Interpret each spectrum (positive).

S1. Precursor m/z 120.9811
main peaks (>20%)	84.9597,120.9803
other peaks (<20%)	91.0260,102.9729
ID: Likely inorganic or metal-containing ion. A better scan would help confirm this. Estimated probability 0.75. Observed at 245 s.

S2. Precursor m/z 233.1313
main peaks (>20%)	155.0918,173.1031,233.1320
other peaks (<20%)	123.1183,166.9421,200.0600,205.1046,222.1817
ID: Ion formula C18H17+; adduct and structure open. A better scan would help confirm this. Observed at 244 s.

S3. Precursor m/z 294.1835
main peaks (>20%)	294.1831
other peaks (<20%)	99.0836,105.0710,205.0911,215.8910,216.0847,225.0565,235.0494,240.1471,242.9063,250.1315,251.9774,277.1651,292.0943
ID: Best ion formula, uncertain: C20H24NO+. A better scan would help confirm this. Observed at 236 s.

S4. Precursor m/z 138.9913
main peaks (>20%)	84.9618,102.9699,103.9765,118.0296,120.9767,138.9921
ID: Reads as calcium adduct ion (CaCH7O5+). A better scan would help confirm this. Estimated probability 0.83. Observed at 244 s.

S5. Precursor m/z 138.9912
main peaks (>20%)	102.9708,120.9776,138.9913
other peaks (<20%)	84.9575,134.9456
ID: Reads as calcium adduct ion (CaCH7O5+). Estimated probability 0.79. Observed at 245 s.

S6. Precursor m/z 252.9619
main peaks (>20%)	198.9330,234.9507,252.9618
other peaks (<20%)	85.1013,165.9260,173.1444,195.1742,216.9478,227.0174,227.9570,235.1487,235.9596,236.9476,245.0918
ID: Likely inorganic or metal-containing ion. A better scan would help confirm this. Estimated probability 0.74. Observed at 224 s.

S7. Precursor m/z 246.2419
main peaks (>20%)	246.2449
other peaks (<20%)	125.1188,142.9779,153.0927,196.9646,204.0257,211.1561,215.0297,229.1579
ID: Best ion formula, uncertain: C14H32NO2+. A better scan would help confirm this. Observed at 242 s.

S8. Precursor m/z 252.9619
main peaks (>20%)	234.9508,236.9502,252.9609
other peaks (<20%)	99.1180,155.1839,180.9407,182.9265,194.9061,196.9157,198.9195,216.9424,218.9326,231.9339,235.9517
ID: Likely inorganic or metal-containing ion. A better scan would help confirm this. Estimated probability 0.78. Observed at 225 s.

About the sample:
Acquired on: maXis
Study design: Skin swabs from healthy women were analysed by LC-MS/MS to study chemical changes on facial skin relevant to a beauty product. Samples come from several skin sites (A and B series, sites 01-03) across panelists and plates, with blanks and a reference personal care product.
Sample: run type: pooled QC; method: C18 reverse phase, ESI positive, maXis
Dataset: Shiseido skin samples
Keywords: skin, beauty products
MassIVE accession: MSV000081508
